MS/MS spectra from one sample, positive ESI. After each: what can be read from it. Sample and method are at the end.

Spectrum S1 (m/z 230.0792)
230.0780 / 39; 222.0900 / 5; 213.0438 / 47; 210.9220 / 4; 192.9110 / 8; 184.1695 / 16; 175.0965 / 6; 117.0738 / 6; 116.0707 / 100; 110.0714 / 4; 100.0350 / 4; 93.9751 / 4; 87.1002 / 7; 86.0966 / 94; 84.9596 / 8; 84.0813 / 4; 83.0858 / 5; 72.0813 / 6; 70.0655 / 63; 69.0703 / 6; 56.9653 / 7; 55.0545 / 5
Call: [M+Na]+ of C11H13NO3; best candidate, uncertain: N-acetylphenylalanine, CC(=O)NC(Cc1ccccc1)C(=O)O. Likely class: Carboxylic acids and derivatives. Another ion of the same compound would help confirm this. Retention 2.7 min.
Peaks:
- 55.0545 C4H7+ loss of C7H6NNaO3
- 69.0703 C5H9+ loss of C6H4NNaO3
- 70.0655 C4H8N+ loss of C7H5NaO3
- 72.0813 C4H10N+ loss of C7H3NaO3
- 83.0858 C6H11+ loss of C5H2NNaO3
- 84.0813 C5H10N+ loss of C6H3NaO3
- 116.0707 C5H10NO2+ loss of C6H3NaO
- 230.0780 C11H13NNaO3+ precursor

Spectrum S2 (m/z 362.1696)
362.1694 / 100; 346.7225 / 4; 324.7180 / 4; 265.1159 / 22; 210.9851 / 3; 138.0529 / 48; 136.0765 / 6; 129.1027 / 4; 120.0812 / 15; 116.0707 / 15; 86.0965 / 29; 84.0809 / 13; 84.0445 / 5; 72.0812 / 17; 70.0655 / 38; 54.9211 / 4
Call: Fragments with one fitting formula: 129.1027 C6H13N2O+, 120.0812 C8H10N+, 116.0707 C5H10NO2+, 86.0965 C5H12N+, 84.0809 C5H10N+, 84.0445 C4H6NO+, 72.0812 C4H10N+, 70.0655 C4H8N+. Possible markers: 120.0812 (phenylalanine immonium), 86.0965 (leucine or isoleucine immonium), 84.0809 (lysine or pipecolate immonium). Retention 2.7 min.

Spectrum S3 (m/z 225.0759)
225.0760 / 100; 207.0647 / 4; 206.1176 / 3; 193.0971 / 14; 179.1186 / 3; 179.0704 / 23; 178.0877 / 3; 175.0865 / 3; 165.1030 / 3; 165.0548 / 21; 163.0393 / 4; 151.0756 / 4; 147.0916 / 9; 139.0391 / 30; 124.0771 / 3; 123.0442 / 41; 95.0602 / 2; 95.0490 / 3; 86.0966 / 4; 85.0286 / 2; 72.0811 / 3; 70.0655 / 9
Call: Neutral losses: H2O to 207.0647, CH2O2 to 179.0704, C2H4O2 to 165.0548. Fragments with one fitting formula: 151.0756 C9H11O2+, 147.0916 C9H11N2+, 139.0391 C7H7O3+, 123.0442 C7H7O2+, 95.0602 C5H7N2+, 95.0490 C6H7O+, 85.0286 C4H5O2+, 72.0811 C4H10N+, 70.0655 C4H8N+. Possible markers: 70.0655 (proline immonium). Retention 2.7 min.

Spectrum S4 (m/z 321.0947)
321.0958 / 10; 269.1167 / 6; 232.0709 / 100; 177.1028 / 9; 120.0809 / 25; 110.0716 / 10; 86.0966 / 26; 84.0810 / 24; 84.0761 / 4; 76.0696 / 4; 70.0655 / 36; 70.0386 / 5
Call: Fragments with one fitting formula: 120.0809 C8H10N+, 110.0716 C5H8N3+, 86.0966 C5H12N+, 84.0810 C5H10N+, 70.0655 C4H8N+. Possible markers: 120.0809 (phenylalanine immonium), 86.0966 (leucine or isoleucine immonium), 84.0810 (lysine or pipecolate immonium). Candidate ion formulas, none certain: C12H13N6O5+ 0.15. Retention 2.7 min.

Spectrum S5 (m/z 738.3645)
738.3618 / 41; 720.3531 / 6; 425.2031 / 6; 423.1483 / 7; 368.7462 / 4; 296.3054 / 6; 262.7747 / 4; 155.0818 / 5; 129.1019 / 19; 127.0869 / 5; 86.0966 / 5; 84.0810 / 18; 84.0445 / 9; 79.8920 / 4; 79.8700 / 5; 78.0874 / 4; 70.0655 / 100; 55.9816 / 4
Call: Ion C31H53N7NaO12+, likely [M+Na]+ of C31H53N7O12; structure open. Likely class: Polypeptides. Another ion of the same compound would help confirm this. Retention 2.8 min.
Peaks:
- 70.0655 C4H8N+
- 84.0445 C4H6NO+
- 84.0810 C5H10N+
- 86.0966 C5H12N+
- 127.0869 C6H11N2O+
- 129.1019 C6H13N2O+
- 155.0818 C7H11N2O2+
- 296.3054 C18H38N3+
- 720.3531 C31H51N7NaO11+ loss of H2O
- 738.3618 C31H53N7NaO12+ precursor

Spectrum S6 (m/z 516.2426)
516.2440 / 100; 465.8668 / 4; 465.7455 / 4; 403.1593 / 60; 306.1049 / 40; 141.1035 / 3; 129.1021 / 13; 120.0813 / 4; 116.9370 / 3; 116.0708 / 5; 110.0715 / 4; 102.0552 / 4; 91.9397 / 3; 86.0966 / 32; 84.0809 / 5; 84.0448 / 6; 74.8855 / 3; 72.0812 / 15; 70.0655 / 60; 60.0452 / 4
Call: Ion C23H35N5NaO7+, likely [M+Na]+ of C23H35N5O7; structure open. A better scan would help confirm this. Retention 2.8 min.
Peaks:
- 60.0452 C2H6NO+
- 70.0655 C4H8N+
- 72.0812 C4H10N+
- 84.0448 C4H6NO+
- 84.0809 C5H10N+
- 86.0966 C5H12N+
- 102.0552 C4H8NO2+
- 110.0715 C5H8N3+
- 116.0708 C5H10NO2+
- 120.0813 C8H10N+
- 129.1021 C6H13N2O+
- 306.1049 C9H16N5O7+
- 403.1593 C17H24N4NaO6+ loss of C6H11NO
- 516.2440 C23H35N5NaO7+ precursor

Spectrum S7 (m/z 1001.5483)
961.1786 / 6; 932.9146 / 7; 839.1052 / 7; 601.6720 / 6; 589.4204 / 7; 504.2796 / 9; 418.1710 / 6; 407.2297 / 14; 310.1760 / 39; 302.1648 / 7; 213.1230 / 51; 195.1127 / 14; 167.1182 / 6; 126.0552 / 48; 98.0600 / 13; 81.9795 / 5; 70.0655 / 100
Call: Fragments with one fitting formula: 167.1182 C9H15N2O+, 126.0552 C6H8NO2+, 98.0600 C5H8NO+, 70.0655 C4H8N+. Possible markers: 70.0655 (proline immonium). Retention 3.1 min.

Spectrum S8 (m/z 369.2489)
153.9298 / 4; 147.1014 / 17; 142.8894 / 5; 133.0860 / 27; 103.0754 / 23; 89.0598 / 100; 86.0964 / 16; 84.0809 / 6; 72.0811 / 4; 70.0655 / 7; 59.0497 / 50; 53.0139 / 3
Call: Fragments with one fitting formula: 147.1014 C7H15O3+, 133.0860 C6H13O3+, 103.0754 C5H11O2+, 89.0598 C4H9O2+, 86.0964 C5H12N+, 84.0809 C5H10N+, 70.0655 C4H8N+, 59.0497 C3H7O+. Possible markers: 133.0860 (polyethylene glycol unit), 89.0598 (polyethylene glycol unit), 86.0964 (leucine or isoleucine immonium). Candidate ion formulas, none certain: C18H33N4O4+ 0.50. Retention 3.1 min.

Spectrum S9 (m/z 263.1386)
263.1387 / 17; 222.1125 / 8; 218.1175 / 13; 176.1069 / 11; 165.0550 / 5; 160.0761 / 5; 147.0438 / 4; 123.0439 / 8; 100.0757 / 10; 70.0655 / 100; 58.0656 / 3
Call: Ion C14H19N2O3+, likely [M+H]+ of C14H18N2O3; structure open. A better scan would help confirm this. Retention 3.2 min.
Structure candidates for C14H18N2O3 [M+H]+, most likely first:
- Prolylyphenylalanine, O=C(O)C(Cc1ccccc1)NC(=O)C1CCCN1 26%
- not listed 74%
Peaks:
- 70.0655 C4H8N+ loss of C10H11NO3
- 100.0757 C5H10NO+ loss of C9H9NO2
- 123.0439 C7H7O2+ loss of C7H12N2O
- 147.0438 C9H7O2+ loss of C5H12N2O
- 160.0761 C10H10NO+ loss of C4H9NO2
- 165.0550 C9H9O3+ loss of C5H10N2
- 176.1069 C11H14NO+ loss of C3H5NO2
- 218.1175 C13H16NO2+ loss of CH3NO
- 222.1125 C12H16NO3+ loss of C2H3N
- 263.1387 C14H19N2O3+ precursor

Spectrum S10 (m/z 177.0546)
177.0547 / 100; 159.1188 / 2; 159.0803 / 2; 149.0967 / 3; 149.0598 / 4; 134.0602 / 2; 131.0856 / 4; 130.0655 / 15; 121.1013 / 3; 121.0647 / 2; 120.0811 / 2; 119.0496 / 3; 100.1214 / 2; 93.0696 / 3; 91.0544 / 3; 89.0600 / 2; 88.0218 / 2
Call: Neutral losses: CO to 149.0598, C3H2O3 to 91.0544. Fragments with one fitting formula: 121.0647 C8H9O+, 91.0544 C7H7+. Possible markers: 91.0544 (benzyl or tropylium). Retention 3.2 min.

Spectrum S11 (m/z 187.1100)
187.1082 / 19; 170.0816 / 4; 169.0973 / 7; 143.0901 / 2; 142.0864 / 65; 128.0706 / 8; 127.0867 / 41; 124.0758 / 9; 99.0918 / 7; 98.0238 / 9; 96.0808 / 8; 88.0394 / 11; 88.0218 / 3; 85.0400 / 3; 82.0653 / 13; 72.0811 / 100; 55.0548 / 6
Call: Ion C8H15N2O3+, likely [M+H]+ of C8H14N2O3; structure open. Likely class: Carboxylic acids and derivatives. Retention 3.2 min.
Peaks:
- 55.0548 C4H7+ loss of C4H8N2O3
- 72.0811 C4H10N+ loss of C4H5NO3
- 82.0653 C5H8N+ loss of C3H7NO3
- 88.0394 C3H6NO2+ loss of C5H9NO
- 96.0808 C6H10N+ loss of C2H5NO3
- 98.0238 C4H4NO2+ loss of C4H11NO
- 99.0918 C5H11N2+ loss of C3H4O3
- 124.0758 C7H10NO+ loss of CH5NO2
- 127.0867 C6H11N2O+ loss of C2H4O2
- 128.0706 C6H10NO2+ loss of C2H5NO
- 142.0864 C7H12NO2+ loss of CH3NO
- 169.0973 C8H13N2O2+ loss of H2O
- 170.0816 C8H12NO3+ loss of NH3
- 187.1082 C8H15N2O3+ precursor

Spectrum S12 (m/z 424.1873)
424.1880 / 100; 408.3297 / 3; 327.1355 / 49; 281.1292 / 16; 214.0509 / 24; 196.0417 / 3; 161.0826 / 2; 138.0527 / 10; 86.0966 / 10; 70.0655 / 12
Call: Ion C18H31N3NaO5S+, likely [M+Na]+ of C18H31N3O5S; structure open. Likely class: Carboxylic acids and derivatives. Another ion of the same compound would help confirm this. Retention 3.3 min.
Peaks:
- 70.0655 C4H8N+
- 86.0966 C5H12N+
- 138.0527 C5H9NNaO2+
- 281.1292 C12H22N2NaO2S+ loss of C6H9NO3
- 327.1355 C13H24N2NaO4S+ loss of C5H7NO
- 424.1880 C18H31N3NaO5S+ precursor

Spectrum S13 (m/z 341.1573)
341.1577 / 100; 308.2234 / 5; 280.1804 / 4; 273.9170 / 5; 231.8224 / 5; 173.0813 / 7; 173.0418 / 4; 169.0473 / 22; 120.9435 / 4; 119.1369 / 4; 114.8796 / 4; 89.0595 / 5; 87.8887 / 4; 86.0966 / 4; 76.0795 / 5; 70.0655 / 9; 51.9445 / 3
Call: Fragments with one fitting formula: 89.0595 C4H9O2+, 86.0966 C5H12N+, 70.0655 C4H8N+. Possible markers: 89.0595 (polyethylene glycol unit), 86.0966 (leucine or isoleucine immonium), 70.0655 (proline immonium). Retention 3.4 min.

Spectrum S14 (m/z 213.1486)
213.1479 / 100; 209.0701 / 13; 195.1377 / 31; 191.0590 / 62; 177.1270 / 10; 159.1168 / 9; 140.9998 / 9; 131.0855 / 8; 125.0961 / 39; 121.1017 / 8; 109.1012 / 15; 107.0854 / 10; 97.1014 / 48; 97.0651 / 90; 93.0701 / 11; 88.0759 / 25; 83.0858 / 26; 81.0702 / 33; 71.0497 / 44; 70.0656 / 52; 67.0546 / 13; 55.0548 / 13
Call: Neutral losses: H2O to 195.1377, 2 H2O to 177.1270. Fragments with one fitting formula: 125.0961 C8H13O+, 121.1017 C9H13+, 109.1012 C8H13+, 107.0854 C8H11+, 97.1014 C7H13+, 97.0651 C6H9O+, 93.0701 C7H9+, 83.0858 C6H11+, 81.0702 C6H9+, 71.0497 C4H7O+, 67.0546 C5H7+, 55.0548 C4H7+. Retention 3.4 min.

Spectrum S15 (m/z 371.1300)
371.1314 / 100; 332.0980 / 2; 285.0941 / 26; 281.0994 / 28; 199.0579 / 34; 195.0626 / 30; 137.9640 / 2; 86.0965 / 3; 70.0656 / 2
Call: Best ion formula, uncertain: C15H24NaO9+. Retention 3.5 min.
Structure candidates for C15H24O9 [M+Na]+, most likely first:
- CC(CC(=O)O)OC(=O)CC(C)OC(=O)CC(C)OC(=O)CCO (in silico) 15%
- CC(O)CC(=O)OC(C)CC(=O)OC(C)CC(=O)OC(C)C(=O)O 6%
- not listed 79%
Peaks:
- 195.0626 C8H12NaO4+ loss of C7H12O5
- 199.0579 C7H12NaO5+ loss of C8H12O4
- 281.0994 C12H18NaO6+ loss of C3H6O3
- 285.0941 C11H18NaO7+ loss of C4H6O2
- 371.1314 C15H24NaO9+ precursor

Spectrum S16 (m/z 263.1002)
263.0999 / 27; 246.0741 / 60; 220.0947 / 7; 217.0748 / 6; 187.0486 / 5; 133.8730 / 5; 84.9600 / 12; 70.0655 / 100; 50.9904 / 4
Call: Best ion formula, uncertain: C11H16N2NaO4+. Retention 3.5 min.
Peaks:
- 70.0655 C4H8N+ loss of C7H8NNaO4
- 187.0486 C8H8N2NaO2+ loss of C3H8O2
- 220.0947 C10H15NNaO3+ loss of HNCO
- 246.0741 C11H13NNaO4+ loss of NH3
- 263.0999 C11H16N2NaO4+ precursor

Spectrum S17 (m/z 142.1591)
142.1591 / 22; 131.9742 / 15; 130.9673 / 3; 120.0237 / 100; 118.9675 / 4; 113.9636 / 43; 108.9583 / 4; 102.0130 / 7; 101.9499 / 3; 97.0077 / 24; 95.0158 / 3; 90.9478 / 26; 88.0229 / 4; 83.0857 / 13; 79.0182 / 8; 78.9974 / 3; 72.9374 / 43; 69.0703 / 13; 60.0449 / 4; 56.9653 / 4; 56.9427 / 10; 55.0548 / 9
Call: Composition C9H20N+; not identified further. A better scan would help confirm this. Much of the strong signal is not assigned to this ion. Retention 3.5 min.

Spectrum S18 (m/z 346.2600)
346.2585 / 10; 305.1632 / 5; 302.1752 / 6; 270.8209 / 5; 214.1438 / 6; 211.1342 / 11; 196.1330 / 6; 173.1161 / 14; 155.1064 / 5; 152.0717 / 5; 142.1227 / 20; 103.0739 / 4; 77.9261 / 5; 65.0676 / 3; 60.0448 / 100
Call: Fragments with one fitting formula: 142.1227 C8H16NO+, 60.0448 C2H6NO+. Candidate ion formulas, none certain: C18H36NO5+ 0.17. Retention 3.6 min.

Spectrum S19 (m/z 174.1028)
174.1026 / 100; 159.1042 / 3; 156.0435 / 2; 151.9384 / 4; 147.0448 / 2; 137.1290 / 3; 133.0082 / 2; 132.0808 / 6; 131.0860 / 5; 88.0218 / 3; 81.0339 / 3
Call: Best ion formula, uncertain: C10H12N3+. Retention 3.7 min.

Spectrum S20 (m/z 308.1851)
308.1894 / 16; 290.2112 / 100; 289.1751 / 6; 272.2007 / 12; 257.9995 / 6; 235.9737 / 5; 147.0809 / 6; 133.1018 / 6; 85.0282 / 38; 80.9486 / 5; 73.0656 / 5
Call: Best ion formula, uncertain: C17H26NO4+. A better scan would help confirm this. Much of the strong signal is not assigned to this ion. Retention 3.7 min.

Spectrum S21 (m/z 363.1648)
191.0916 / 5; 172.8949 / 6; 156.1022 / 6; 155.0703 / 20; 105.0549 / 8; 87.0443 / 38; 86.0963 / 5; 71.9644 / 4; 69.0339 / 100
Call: Likely CC(O)CC(=O)OC(C)CC(=O)OC(C)CC(=O)OC(C)CC(=O)O (C16H26O9, [M+H]+). Likely class: Carboxylic acids and derivatives. Retention 3.8 min.
Structure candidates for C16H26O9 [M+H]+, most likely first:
- CC(O)CC(=O)OC(C)CC(=O)OC(C)CC(=O)OC(C)CC(=O)O 71%
- not listed 29%
Peaks:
- 69.0339 C4H5O+
- 87.0443 C4H7O2+
- 105.0549 C4H9O3+
- 155.0703 C8H11O3+
- 191.0916 C8H15O5+ loss of C8H12O4

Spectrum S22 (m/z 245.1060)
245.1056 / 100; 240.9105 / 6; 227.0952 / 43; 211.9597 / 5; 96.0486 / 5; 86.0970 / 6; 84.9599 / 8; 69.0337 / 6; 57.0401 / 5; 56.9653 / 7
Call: Neutral losses: H2O to 227.0952. Fragments with one fitting formula: 86.0970 C5H12N+, 69.0337 C4H5O+. Retention 3.8 min.

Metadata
Species: Homo sapiens
Mass spectrometer: Q Exactive
Sample metadata: time: waking; extract: 80% methanol; material: saliva
Data set: SEED - Saliva Dataset
